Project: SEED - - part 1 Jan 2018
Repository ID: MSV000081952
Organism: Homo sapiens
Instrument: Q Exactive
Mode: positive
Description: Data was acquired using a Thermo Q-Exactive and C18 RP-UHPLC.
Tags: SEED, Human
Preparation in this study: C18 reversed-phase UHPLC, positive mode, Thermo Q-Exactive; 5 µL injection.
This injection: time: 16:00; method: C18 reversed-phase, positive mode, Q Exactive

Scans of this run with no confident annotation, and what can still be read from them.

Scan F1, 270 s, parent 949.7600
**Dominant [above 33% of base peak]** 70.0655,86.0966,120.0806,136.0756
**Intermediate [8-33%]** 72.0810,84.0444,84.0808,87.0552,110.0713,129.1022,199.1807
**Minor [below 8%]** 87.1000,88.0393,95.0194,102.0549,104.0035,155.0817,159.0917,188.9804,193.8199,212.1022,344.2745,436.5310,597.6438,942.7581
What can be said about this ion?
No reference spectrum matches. No confident formula. Low-mass fragments fit 159.0917 C10H11N2+, 155.0817 C7H11N2O2+, 136.0756 C8H10NO+, 129.1022 C6H13N2O+, 120.0806 C8H10N+, 110.0713 C5H8N3+, 102.0549 C4H8NO2+, 88.0393 C3H6NO2+, 87.0552 C3H7N2O+, 86.0966 C5H12N+, 84.0808 C5H10N+, 84.0444 C4H6NO+, 72.0810 C4H10N+, 70.0655 C4H8N+. Often a marker: 136.0756 (tyrosine immonium), 120.0806 (phenylalanine immonium), 110.0713 (histidine immonium); isomers are possible.

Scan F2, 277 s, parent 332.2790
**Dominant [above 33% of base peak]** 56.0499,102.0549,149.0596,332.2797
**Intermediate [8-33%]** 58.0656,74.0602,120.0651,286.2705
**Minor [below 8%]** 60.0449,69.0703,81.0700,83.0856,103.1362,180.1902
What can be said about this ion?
Ion C18H38NO4+, likely [M+H]+ of C18H37NO4; structure open.
Peak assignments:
  332.2797: precursor
  120.0651: C4H10NO3+
  102.0549: C4H8NO2+
  83.0856: C6H11+
  81.0700: C6H9+
  74.0602: C3H8NO+
  69.0703: C5H9+
  60.0449: C2H6NO+
  58.0656: C3H8N+
  56.0499: C3H6N+

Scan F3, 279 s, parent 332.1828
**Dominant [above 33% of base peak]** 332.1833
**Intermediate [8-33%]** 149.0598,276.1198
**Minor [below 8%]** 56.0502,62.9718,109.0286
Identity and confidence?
Ion C17H27NNaO4+, likely [M+Na]+ of C17H27NO4; structure open.
Chance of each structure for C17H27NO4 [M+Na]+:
  nadolol, CC(C)(C)NCC(O)COc1cccc2c1CC(O)C(O)C2: 30%
  none of these: 70%
Peak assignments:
  332.1833: precursor
  276.1198: C13H19NNaO4+ loss of C4H8
  149.0598: C9H9O2+
  109.0286: C6H5O2+
  56.0502: C3H6N+

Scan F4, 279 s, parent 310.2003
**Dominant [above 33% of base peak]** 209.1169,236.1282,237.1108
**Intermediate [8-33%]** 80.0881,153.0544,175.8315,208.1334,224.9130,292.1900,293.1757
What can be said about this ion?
Ion C17H28NO4+, likely [M+H]+ of C17H27NO4; structure open.
Peak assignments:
  293.1757: C17H25O4+ loss of NH3
  292.1900: C17H26NO3+ loss of H2O
  236.1282: C13H18NO3+ loss of C4H10O
  209.1169: C12H17O3+
  208.1334: C12H18NO2+
  153.0544: C8H9O3+

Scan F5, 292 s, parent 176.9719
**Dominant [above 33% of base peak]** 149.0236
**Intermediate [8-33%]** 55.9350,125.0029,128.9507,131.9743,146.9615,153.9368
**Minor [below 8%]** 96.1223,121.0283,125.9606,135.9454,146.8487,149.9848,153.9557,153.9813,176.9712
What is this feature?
Reads as inorganic or metal-containing ion. This scan alone may not settle the call.

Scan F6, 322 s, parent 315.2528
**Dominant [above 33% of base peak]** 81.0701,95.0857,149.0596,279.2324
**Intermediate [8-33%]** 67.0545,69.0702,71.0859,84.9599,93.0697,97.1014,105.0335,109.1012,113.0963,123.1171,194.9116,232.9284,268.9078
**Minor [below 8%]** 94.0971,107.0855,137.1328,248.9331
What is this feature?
The ion is C18H35O4+.
Peak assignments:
  279.2324: C18H31O2+ loss of 2 H2O
  137.1328: C10H17+
  123.1171: C9H15+
  113.0963: C7H13O+
  109.1012: C8H13+
  107.0855: C8H11+
  105.0335: C7H5O+
  97.1014: C7H13+
  95.0857: C7H11+
  93.0697: C7H9+
  81.0701: C6H9+
  71.0859: C5H11+
  69.0702: C5H9+
  67.0545: C5H7+

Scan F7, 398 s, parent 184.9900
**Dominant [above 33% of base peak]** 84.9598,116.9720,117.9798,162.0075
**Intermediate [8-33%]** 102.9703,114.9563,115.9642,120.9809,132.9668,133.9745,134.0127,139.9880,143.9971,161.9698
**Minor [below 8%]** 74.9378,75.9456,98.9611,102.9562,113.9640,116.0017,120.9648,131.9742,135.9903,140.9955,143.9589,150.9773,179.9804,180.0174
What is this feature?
Reads as inorganic or metal-containing ion.

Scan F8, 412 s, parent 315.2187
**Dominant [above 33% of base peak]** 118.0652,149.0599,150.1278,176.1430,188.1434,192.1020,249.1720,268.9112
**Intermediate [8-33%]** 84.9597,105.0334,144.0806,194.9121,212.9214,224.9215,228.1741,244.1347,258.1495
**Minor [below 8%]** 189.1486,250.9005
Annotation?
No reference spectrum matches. No confident formula. Low-mass fragments fit 150.1278 C10H16N+, 144.0806 C10H10N+, 118.0652 C8H8N+.

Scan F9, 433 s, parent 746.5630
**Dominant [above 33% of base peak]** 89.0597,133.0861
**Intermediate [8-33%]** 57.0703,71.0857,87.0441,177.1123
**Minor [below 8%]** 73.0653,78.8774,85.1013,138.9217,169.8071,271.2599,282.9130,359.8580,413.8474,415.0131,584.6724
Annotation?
Ion C37H80NO13+, likely [M+NH4]+ of C37H76O13; structure open. Class: Organooxygen compounds.
Chance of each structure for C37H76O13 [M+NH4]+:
  CCCCCCCCCCCCCOCCOCCOCCOCCOCCOCCOCCOCCOCCOCCOCCOCCO: 46%
  CC(C)CCCCCCCCCCOCCOCCOCCOCCOCCOCCOCCOCCOCCOCCOCCOCCO: 4%
  none of these: 50%
Peak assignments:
  177.1123: C8H17O4+
  133.0861: C6H13O3+
  89.0597: C4H9O2+
  87.0441: C4H7O2+
  85.1013: C6H13+
  73.0653: C4H9O+
  71.0857: C5H11+
  57.0703: C4H9+

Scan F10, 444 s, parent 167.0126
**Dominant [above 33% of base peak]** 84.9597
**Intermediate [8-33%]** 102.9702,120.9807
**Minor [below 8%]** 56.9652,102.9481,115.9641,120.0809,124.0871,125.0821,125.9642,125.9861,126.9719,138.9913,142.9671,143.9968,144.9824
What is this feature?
Reads as inorganic or metal-containing ion.

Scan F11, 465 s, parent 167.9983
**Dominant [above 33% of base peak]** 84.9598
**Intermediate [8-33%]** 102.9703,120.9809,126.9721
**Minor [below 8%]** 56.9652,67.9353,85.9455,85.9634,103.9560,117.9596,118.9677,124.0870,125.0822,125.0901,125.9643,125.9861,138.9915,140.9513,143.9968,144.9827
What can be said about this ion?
Reads as inorganic or metal-containing ion.

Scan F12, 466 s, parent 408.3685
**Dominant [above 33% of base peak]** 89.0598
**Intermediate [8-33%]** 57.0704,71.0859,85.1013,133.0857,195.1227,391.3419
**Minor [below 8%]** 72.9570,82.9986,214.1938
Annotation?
Tentatively 2-[2-[2-(2-tetradecoxyethoxy)ethoxy]ethoxy]ethanol, CCCCCCCCCCCCCCOCCOCCOCCOCCO or a related isomer (C22H46O5, [M+NH4]+). Class: Organooxygen compounds.
Chance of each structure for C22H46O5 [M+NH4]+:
  2-[2-[2-(2-tetradecoxyethoxy)ethoxy]ethoxy]ethanol, CCCCCCCCCCCCCCOCCOCCOCCOCCO: 68%
  none of these: 32%
Peak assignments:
  391.3419: C22H47O5+ loss of NH3
  195.1227: C8H19O5+
  85.1013: C6H13+
  71.0859: C5H11+
  57.0704: C4H9+

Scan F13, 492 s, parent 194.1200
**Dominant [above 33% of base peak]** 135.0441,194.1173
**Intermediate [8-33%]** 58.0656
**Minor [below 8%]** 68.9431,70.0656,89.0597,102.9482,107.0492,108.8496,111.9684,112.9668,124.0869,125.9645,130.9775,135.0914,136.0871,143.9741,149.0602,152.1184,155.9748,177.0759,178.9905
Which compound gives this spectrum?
Ion C11H16NO2+, likely [M+H]+ of C11H15NO2; structure open.
Chance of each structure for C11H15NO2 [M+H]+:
  Butyl 4-aminobenzoate, CCCCOC(=O)c1ccc(N)cc1: 24%
  pentyl pyridine-4-carboxylate, CCCCCOC(=O)c1ccncc1: 4%
  none of these: 72%
Peak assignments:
  194.1173: precursor
  135.0441: C8H7O2+ loss of C3H9N
  58.0656: C3H8N+

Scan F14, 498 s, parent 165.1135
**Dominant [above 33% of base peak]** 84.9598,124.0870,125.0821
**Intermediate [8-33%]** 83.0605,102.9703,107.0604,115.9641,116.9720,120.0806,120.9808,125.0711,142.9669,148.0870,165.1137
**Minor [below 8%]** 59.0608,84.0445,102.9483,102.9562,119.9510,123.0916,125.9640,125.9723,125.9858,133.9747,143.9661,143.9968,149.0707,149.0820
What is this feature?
Tentative composition C8H13N4+.
Peak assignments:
  165.1137: precursor
  149.0820: C7H9N4+ loss of CH4
  148.0870: C8H10N3+ loss of NH3
  125.0821: C5H9N4+ loss of C3H4
  124.0870: C6H10N3+ loss of C2H3N
  107.0604: C6H7N2+ loss of C2H6N2
  83.0605: C4H7N2+ loss of C4H6N2
  59.0608: C2H7N2+

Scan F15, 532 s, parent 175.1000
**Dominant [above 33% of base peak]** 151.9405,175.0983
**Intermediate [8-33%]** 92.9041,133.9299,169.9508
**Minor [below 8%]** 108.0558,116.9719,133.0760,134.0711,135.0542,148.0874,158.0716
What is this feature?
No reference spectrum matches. No confident formula.

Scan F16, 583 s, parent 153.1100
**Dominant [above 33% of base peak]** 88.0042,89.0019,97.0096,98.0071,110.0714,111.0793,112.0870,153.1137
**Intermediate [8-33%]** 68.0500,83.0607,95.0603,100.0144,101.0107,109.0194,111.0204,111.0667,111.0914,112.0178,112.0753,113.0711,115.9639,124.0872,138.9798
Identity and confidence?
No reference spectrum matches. No confident formula.

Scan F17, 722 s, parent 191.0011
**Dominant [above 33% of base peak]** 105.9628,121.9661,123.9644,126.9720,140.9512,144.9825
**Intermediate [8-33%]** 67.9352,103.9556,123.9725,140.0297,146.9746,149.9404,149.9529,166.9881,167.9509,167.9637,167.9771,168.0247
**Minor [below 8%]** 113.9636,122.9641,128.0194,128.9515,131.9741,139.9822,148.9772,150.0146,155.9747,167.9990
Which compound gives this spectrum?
Reads as inorganic or metal-containing ion.

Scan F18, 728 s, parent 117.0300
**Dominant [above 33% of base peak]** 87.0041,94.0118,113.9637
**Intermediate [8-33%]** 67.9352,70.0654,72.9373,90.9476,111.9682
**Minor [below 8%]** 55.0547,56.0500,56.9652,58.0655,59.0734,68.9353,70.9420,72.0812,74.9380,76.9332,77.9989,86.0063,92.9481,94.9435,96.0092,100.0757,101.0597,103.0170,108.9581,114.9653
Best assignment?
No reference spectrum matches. No confident formula.
